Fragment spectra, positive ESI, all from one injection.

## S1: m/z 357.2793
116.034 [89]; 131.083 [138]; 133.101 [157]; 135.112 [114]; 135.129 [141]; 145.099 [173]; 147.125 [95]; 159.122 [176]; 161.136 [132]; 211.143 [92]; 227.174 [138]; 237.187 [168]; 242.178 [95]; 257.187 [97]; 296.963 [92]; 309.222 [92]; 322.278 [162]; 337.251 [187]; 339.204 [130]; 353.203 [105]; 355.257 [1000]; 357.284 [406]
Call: The ion is C24H37O2+. This scan alone may not settle the call. Much of the strong signal is not assigned to this ion. Retention 332 s.

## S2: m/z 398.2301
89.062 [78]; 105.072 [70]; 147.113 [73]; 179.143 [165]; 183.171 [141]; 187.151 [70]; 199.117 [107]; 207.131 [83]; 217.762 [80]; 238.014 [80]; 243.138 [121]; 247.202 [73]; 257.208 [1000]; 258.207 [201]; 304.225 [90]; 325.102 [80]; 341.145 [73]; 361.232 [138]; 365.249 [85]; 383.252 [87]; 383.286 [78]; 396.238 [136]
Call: Ion formula probably C17H37NO7P+. Retention 332 s.

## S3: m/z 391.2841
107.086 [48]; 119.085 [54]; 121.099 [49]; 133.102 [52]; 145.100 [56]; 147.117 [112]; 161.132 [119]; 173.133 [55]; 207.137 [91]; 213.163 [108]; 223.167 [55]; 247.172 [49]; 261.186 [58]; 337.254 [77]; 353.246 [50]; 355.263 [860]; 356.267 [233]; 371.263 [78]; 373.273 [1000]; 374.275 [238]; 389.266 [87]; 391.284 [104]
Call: The ion is C24H39O4+. This scan alone may not settle the call. Retention 332 s.
Peak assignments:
  391.284: C24H39O4+ (precursor)
  373.273: C24H37O3+
  355.263: C24H35O2+
  337.254: C24H33O+
  261.186: C17H25O2+
  173.133: C13H17+
  161.132: C12H17+
  147.117: C11H15+
  119.085: C9H11+
  107.086: C8H11+
Structure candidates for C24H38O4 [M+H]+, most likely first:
  0.06 7alpha-hydroxy-3-oxo-5beta-cholan-24-oate, CC(CCC(=O)O)C1CCC2C3C(O)CC4CC(=O)CCC4(C)C3CCC12C
  0.06 3a,7k-chenodeoxy-cholic-acid, CC(CCC(=O)O)C1CCC2C3C(=O)CC4CC(O)CCC4(C)C3CCC12C
  0.05 12alpha-hydroxy-3-oxo-5beta-cholan-24-oate, CC(CCC(=O)O)C1CCC2C3CCC4CC(=O)CCC4(C)C3CC(O)C12C
  0.04 3beta-Hydroxy-11-oxo-5beta-cholan-24-oic Acid, CC(CCC(=O)O)C1CCC2C3CCC4CC(O)CCC4(C)C3C(=O)CC12C
  0.79 something else

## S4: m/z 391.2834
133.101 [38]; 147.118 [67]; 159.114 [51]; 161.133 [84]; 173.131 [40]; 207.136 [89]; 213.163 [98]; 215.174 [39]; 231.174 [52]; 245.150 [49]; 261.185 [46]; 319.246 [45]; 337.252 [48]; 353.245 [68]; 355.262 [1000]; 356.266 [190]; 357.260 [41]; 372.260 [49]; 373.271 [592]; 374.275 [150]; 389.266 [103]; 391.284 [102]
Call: The ion is C24H39O4+. This scan alone may not settle the call. Retention 335 s.

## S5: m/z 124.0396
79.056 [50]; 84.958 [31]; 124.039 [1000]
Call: Ion formula probably C6H6NO2+. This scan alone may not settle the call. Retention 340 s.

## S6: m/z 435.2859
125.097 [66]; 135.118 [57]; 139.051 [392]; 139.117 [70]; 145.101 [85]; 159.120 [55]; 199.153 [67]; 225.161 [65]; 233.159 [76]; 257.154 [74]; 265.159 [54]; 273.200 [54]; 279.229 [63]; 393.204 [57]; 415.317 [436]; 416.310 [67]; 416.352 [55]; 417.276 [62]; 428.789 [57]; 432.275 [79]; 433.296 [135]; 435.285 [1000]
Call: The ion is C27H40NaO3+. This ion alone may not settle the call. Retention 341 s.

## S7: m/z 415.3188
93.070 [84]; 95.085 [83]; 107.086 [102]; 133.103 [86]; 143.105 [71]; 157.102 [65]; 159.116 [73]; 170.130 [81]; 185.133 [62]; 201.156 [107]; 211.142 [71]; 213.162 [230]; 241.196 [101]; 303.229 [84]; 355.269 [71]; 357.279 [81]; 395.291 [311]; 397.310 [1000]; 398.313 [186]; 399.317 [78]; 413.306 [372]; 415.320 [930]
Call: The ion is C27H43O3+. Retention 342 s.

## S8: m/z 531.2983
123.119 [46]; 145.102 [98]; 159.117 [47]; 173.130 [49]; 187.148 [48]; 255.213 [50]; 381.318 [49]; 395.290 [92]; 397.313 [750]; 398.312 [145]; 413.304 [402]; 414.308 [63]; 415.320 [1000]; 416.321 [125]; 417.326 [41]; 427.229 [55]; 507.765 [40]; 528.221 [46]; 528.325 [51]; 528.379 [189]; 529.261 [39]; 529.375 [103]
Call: The ion is C27H47O8S+. Much of the strong signal is not assigned to this ion. Retention 343 s.

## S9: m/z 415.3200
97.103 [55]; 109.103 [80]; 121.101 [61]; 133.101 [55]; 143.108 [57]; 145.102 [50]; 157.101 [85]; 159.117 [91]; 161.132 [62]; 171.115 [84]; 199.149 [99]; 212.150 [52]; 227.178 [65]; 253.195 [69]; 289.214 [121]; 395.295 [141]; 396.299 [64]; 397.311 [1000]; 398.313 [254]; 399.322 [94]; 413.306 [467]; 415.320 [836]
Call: [M+H-2H2O]+ of C27H46O5; probably trihydroxycholestanoic acid, CC(CCCC(C)C1CCC2C3C(O)CC4CC(O)CCC4(C)C3CC(O)C12C)C(=O)O or a near isomer. Class: Steroids and steroid derivatives. Retention 343 s.
Peak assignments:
  415.320: C27H43O3+ (precursor)
  397.311: C27H41O2+
  253.195: C19H25+
  199.149: C15H19+
  161.132: C12H17+
  159.117: C12H15+
  157.101: C12H13+
  145.102: C11H13+
  143.108: C8H15O2+
  133.101: C10H13+
  121.101: C9H13+
Structure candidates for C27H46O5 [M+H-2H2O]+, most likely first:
  0.20 trihydroxycholestanoic acid, CC(CCCC(C)C1CCC2C3C(O)CC4CC(O)CCC4(C)C3CC(O)C12C)C(=O)O
  0.04 CC(CCCC(C)C1CC(O)C2C3C(O)CC4CC(O)CCC4(C)C3CCC12C)C(=O)O
  0.03 CCC1C(O)C2C(CC(O)C3(C)C(C(C)CC(C)C(=O)O)CCC23)C2(C)CCC(O)CC12
  0.73 something else

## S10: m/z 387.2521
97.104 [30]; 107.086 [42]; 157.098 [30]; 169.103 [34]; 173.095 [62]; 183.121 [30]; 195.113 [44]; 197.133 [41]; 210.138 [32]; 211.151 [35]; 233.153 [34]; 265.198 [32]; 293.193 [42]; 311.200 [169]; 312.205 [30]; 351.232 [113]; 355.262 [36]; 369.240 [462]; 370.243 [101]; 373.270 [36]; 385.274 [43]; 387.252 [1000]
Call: The ion is C24H35O4+. This scan alone may not settle the call. Retention 344 s.

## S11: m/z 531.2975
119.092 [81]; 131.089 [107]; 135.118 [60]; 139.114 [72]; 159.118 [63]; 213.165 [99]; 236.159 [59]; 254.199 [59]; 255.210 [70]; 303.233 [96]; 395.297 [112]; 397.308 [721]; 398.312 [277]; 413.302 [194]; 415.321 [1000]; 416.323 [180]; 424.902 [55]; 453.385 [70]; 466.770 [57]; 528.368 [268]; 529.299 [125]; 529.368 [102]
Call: The ion is C27H47O8S+. Much of the strong signal is not assigned to this ion. Retention 345 s.

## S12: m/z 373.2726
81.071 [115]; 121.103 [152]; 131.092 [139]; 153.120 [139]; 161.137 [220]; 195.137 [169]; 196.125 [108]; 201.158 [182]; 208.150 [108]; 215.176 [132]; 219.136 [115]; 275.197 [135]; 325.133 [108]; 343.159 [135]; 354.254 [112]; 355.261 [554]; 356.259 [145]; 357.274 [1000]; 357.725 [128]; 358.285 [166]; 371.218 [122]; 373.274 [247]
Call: Ion formula probably C24H37O3+. Much of the strong signal is not assigned to this ion. Retention 347 s.

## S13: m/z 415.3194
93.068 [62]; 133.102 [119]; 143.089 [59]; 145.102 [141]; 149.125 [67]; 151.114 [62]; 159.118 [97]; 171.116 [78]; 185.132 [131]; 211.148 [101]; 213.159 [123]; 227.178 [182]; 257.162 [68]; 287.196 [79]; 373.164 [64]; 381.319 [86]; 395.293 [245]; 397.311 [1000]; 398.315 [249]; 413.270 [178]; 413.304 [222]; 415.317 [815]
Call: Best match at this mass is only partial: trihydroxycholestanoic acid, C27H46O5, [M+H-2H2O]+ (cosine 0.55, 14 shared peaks). Formula candidates: C27H43O3+ 0.94. If C27H43O3+: peaks explained: 397.311 C27H41O2+, 211.148 C16H19+, 159.118 C12H15+, 145.102 C11H13+, 133.102 C10H13+. Precursor loses H2O to 397.311. Retention 348 s.

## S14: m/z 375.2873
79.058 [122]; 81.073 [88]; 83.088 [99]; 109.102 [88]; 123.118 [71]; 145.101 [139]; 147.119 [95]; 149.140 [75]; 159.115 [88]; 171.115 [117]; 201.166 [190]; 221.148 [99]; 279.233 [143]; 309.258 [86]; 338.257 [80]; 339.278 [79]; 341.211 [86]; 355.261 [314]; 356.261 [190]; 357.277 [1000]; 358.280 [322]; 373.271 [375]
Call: The ion is C24H39O3+. This scan alone may not settle the call. Retention 348 s.

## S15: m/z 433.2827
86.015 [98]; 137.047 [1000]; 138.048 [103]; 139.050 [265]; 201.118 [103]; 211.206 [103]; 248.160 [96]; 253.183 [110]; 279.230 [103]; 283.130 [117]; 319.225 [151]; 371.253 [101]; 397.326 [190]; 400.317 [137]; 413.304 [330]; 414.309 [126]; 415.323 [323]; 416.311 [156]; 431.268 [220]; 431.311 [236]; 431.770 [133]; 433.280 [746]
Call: Not annotated. Retention 348 s.

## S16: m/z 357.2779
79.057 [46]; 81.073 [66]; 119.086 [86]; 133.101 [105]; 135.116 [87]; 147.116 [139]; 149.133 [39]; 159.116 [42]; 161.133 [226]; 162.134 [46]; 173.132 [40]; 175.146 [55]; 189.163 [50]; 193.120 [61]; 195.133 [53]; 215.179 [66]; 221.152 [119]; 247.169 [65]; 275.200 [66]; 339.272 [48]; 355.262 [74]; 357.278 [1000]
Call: The ion is C24H37O2+. Retention 349 s.

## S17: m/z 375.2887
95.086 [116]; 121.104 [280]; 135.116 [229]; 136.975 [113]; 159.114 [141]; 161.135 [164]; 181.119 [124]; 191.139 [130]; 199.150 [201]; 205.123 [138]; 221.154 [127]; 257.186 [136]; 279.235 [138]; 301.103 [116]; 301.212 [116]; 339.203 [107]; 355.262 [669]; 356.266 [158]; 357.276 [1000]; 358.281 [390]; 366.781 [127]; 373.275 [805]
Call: The ion is C24H39O3+. Retention 350 s.

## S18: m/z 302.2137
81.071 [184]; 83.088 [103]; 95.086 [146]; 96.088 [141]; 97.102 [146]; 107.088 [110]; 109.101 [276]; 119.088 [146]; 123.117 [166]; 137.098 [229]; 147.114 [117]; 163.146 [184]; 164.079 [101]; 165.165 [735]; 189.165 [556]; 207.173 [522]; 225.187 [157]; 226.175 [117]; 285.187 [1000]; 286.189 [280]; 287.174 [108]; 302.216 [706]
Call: Ion formula probably C16H32NO2S+. This scan alone may not settle the call. Retention 351 s.
Peak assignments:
  302.216: C16H32NO2S+ (precursor)
  285.187: C16H29O2S+
  189.165: C14H21+
  165.165: C12H21+
  123.117: C9H15+
  109.101: C8H13+
  97.102: C7H13+
  95.086: C7H11+

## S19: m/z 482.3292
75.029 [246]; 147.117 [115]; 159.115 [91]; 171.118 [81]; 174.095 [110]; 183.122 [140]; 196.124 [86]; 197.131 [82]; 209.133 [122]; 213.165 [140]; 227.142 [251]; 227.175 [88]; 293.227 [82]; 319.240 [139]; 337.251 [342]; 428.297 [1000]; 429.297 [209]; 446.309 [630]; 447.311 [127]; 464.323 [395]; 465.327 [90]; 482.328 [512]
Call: Precursor loses 2 H2O to 446.309. By mass alone: 171.118 C13H15+, 147.117 C11H15+. Retention 351 s.

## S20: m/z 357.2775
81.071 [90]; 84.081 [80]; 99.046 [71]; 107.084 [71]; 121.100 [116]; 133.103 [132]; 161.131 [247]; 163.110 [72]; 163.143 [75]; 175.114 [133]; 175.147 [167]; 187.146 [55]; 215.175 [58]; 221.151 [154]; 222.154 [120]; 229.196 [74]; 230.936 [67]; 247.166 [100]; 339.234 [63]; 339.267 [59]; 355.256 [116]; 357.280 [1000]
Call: Precursor loses H2O to 339.267. By mass alone: 84.081 C5H10N+. Retention 351 s.

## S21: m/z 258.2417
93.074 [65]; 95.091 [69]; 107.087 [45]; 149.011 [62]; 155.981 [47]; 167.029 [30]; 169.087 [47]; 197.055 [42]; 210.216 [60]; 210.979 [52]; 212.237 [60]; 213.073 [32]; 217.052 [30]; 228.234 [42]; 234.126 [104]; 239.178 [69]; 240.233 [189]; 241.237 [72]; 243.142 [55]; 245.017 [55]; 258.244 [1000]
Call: The ion is C15H32NO2+. Retention 351 s.

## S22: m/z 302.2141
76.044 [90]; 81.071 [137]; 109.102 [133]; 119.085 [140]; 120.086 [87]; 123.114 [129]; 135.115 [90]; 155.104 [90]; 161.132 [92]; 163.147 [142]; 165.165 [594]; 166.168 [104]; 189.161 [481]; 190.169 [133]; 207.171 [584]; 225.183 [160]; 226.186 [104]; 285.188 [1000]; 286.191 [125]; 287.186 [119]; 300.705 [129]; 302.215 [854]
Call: Ion formula probably C16H32NO2S+. This scan alone may not settle the call. Retention 352 s.

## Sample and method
Sample origin: Mus musculus
Mass spectrometer: maXis
Method: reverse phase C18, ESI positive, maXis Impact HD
Extract: ethanol-water (9:1)
Strain: FVB
Time: 5 months
Material: feces
Health: NASH driven HCC, TGFbrko
Antibiotics: none
Treatment: high-fat diet
Study: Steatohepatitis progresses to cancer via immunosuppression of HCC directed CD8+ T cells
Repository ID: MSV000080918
